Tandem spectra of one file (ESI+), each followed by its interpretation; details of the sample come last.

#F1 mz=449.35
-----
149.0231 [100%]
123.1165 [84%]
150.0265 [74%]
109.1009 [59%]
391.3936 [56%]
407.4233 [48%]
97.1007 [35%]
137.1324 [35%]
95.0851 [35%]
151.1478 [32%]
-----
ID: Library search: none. Formula: undetermined. Small ions: 151.1478 C11H19+, 137.1324 C10H17+, 123.1165 C9H15+, 109.1009 C8H13+, 97.1007 C7H13+, 95.0851 C7H11+. Observed at 2891 s.

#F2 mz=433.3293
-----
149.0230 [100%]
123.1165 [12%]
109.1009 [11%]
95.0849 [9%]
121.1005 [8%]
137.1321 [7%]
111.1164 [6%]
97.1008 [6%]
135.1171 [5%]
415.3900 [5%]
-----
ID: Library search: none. Formula: undetermined. Small ions: 137.1321 C10H17+, 123.1165 C9H15+, 121.1005 C9H13+, 111.1164 C8H15+, 109.1009 C8H13+, 97.1008 C7H13+, 95.0849 C7H11+. Observed at 2894 s.

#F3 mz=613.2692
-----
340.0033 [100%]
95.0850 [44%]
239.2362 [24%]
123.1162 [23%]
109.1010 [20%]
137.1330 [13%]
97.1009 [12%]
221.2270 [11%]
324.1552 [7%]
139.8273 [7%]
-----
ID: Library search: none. Formula: undetermined. Small ions: 123.1162 C9H15+, 109.1010 C8H13+, 97.1009 C7H13+, 95.0850 C7H11+. Observed at 2896 s.

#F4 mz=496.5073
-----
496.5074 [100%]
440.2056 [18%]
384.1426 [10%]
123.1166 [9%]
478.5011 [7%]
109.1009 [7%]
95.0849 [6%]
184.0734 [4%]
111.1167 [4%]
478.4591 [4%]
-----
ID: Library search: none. Formula: undetermined. Small ions: 123.1166 C9H15+, 111.1167 C8H15+, 109.1009 C8H13+, 95.0849 C7H11+. Observed at 2909 s.

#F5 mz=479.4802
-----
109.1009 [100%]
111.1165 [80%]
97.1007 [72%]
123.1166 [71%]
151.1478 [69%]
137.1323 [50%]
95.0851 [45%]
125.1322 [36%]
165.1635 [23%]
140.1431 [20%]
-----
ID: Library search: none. Formula: undetermined. Small ions: 165.1635 C12H21+, 151.1478 C11H19+, 140.1431 C9H18N+, 137.1323 C10H17+, 125.1322 C9H17+, 123.1166 C9H15+, 111.1165 C8H15+, 109.1009 C8H13+, 97.1007 C7H13+, 95.0851 C7H11+. Observed at 2925 s.

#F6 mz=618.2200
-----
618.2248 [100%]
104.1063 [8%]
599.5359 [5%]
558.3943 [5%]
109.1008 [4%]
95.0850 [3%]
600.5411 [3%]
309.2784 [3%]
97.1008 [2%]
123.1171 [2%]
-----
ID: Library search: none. Formula: undetermined. Small ions: 123.1171 C9H15+, 109.1008 C8H13+, 104.1063 C5H14NO+, 97.1008 C7H13+, 95.0850 C7H11+. Commonly read as 104.1063 (choline), though other structures fit. Observed at 2927 s.

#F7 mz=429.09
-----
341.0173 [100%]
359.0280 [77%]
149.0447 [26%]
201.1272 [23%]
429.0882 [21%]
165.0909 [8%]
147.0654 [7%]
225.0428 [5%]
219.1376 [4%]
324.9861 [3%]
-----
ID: Reads as siloxane background ion. Observed at 2950 s.

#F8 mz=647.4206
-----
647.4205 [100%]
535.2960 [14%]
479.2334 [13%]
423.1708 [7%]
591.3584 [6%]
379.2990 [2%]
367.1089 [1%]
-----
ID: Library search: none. Formula: undetermined. Observed at 2958 s.

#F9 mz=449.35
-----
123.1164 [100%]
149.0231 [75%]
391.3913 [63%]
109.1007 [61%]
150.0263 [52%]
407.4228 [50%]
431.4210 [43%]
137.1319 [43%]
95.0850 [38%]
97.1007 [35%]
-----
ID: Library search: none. Formula: undetermined. Small ions: 137.1319 C10H17+, 123.1164 C9H15+, 109.1007 C8H13+, 97.1007 C7H13+, 95.0850 C7H11+. Observed at 2959 s.

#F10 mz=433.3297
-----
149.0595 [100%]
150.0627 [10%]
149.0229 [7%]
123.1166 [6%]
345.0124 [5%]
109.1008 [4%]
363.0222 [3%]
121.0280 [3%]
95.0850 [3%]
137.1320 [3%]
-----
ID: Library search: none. Formula: undetermined. Small ions: 123.1166 C9H15+. Observed at 2978 s.

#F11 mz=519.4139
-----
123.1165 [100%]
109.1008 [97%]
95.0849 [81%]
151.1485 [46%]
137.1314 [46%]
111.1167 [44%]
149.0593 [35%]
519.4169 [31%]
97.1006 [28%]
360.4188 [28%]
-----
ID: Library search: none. Formula: undetermined. Small ions: 151.1485 C11H19+, 137.1314 C10H17+, 123.1165 C9H15+, 111.1167 C8H15+, 109.1008 C8H13+, 97.1006 C7H13+, 95.0849 C7H11+. Observed at 2983 s.

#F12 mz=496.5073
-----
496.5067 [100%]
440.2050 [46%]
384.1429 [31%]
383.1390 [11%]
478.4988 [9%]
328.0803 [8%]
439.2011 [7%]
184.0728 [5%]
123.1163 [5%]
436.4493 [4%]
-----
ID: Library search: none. Formula: undetermined. Small ions: 123.1163 C9H15+. Observed at 2989 s.

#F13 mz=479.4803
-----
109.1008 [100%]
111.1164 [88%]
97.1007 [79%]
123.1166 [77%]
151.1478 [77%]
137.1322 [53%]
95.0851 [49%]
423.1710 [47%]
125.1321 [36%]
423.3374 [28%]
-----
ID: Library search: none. Formula: undetermined. Small ions: 151.1478 C11H19+, 137.1322 C10H17+, 125.1321 C9H17+, 123.1166 C9H15+, 111.1164 C8H15+, 109.1008 C8H13+, 97.1007 C7H13+, 95.0851 C7H11+. Observed at 2994 s.

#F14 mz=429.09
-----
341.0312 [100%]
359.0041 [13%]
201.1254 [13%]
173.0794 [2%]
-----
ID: Reads as siloxane background ion. A better scan would help confirm this. Observed at 3029 s.

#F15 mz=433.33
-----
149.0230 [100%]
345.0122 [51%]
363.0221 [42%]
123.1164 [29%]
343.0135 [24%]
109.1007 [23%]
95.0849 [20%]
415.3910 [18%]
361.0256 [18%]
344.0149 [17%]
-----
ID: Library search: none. Formula: undetermined. Small ions: 123.1164 C9H15+, 109.1007 C8H13+, 95.0849 C7H11+. Observed at 3044 s.

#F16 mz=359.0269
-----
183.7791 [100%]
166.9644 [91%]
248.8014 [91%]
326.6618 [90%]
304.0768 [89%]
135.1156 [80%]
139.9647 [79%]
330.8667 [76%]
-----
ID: Reads as inorganic or metal-containing ion. Observed at 3085 s.

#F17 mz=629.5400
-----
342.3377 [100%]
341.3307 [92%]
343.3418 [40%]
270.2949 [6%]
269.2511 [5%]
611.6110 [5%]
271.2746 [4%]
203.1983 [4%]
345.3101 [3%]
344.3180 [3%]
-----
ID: Best ion formula, uncertain: C41H71O4+. What was isolated is the M+2 isotope of that ion. Observed at 3090 s.

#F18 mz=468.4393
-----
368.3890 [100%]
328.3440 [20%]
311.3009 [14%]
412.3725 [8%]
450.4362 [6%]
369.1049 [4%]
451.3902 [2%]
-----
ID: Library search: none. Formula: undetermined. Observed at 3095 s.

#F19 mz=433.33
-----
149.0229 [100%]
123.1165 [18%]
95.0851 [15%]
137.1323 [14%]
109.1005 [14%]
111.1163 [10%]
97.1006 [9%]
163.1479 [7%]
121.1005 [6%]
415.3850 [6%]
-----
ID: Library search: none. Formula: undetermined. Small ions: 163.1479 C12H19+, 137.1323 C10H17+, 123.1165 C9H15+, 121.1005 C9H13+, 111.1163 C8H15+, 109.1005 C8H13+, 97.1006 C7H13+, 95.0851 C7H11+. Observed at 3117 s.

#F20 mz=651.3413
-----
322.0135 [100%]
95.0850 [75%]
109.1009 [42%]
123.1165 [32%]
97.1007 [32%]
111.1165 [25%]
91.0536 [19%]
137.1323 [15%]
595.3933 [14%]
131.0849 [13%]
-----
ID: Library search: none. Formula: undetermined. Small ions: 137.1323 C10H17+, 131.0849 C10H11+, 123.1165 C9H15+, 111.1165 C8H15+, 109.1009 C8H13+, 97.1007 C7H13+, 95.0850 C7H11+, 91.0536 C7H7+. Commonly read as 91.0536 (benzyl or tropylium), though other structures fit. Observed at 3125 s.

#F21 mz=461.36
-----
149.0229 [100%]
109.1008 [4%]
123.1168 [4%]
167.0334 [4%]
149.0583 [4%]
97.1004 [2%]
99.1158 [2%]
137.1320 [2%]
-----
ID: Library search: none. Formula: undetermined. Observed at 3146 s.

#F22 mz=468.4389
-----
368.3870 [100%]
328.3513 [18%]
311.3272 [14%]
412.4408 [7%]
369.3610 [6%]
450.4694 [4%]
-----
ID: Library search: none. Formula: undetermined. Observed at 3155 s.

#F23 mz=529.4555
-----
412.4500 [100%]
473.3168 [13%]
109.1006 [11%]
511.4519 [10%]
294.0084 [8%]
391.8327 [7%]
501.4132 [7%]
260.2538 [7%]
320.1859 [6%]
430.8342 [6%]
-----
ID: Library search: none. Formula: undetermined. Small ions: 109.1006 C8H13+. Observed at 3201 s.

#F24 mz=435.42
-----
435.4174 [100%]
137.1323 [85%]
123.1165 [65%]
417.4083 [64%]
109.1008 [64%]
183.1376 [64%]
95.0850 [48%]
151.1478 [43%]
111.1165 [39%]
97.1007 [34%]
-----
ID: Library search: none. Formula: undetermined. Small ions: 151.1478 C11H19+, 137.1323 C10H17+, 123.1165 C9H15+, 111.1165 C8H15+, 109.1008 C8H13+, 97.1007 C7H13+, 95.0850 C7H11+. Observed at 3206 s.

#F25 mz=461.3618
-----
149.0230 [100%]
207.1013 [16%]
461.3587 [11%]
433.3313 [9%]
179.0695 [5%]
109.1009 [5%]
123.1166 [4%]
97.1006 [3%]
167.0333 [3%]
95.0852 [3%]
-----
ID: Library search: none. Formula: undetermined. Observed at 3215 s.

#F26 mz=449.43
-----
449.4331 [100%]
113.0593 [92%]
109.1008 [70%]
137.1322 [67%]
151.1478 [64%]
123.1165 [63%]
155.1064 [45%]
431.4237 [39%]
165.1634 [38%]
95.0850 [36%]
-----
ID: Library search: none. Formula: undetermined. Small ions: 165.1634 C12H21+, 155.1064 C9H15O2+, 151.1478 C11H19+, 137.1322 C10H17+, 123.1165 C9H15+, 113.0593 C6H9O2+, 109.1008 C8H13+, 95.0850 C7H11+. Observed at 3238 s.

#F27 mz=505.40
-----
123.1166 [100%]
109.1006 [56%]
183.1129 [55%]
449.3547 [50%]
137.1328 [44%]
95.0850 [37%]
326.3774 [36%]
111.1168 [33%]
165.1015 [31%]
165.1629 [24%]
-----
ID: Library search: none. Formula: undetermined. Small ions: 165.1629 C12H21+, 137.1328 C10H17+, 123.1166 C9H15+, 111.1168 C8H15+, 109.1006 C8H13+, 95.0850 C7H11+. Observed at 3239 s.

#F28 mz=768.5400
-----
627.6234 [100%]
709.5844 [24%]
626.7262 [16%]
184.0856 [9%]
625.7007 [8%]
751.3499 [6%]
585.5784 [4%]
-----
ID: Best ion formula, uncertain: C43H77NO8P+. What was isolated is the M+2 isotope of that ion. Observed at 3244 s.

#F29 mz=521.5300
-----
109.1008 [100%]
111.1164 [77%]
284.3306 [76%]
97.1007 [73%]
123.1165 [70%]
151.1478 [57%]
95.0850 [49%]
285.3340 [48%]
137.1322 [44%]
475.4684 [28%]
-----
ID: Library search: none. Formula: undetermined. Small ions: 151.1478 C11H19+, 137.1322 C10H17+, 123.1165 C9H15+, 111.1164 C8H15+, 109.1008 C8H13+, 97.1007 C7H13+, 95.0850 C7H11+. Observed at 3247 s.

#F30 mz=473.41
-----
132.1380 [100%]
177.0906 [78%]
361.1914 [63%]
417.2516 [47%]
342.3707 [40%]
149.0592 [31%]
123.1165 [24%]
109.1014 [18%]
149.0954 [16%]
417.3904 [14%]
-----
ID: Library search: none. Formula: undetermined. Small ions: 132.1380 C7H18NO+, 123.1165 C9H15+, 109.1014 C8H13+. Observed at 3252 s.

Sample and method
Organism or sample type: Homo sapiens
MS platform: LTQ Orbitrap Velos
This injection: time: 24 h; treatment: mock infection; material: primary human microvascular endothelial cells; extract: MPLEx chloroform phase (lipids); method: lipidomics, positive mode, HSS T3 column, LTQ Orbitrap Velos
Study: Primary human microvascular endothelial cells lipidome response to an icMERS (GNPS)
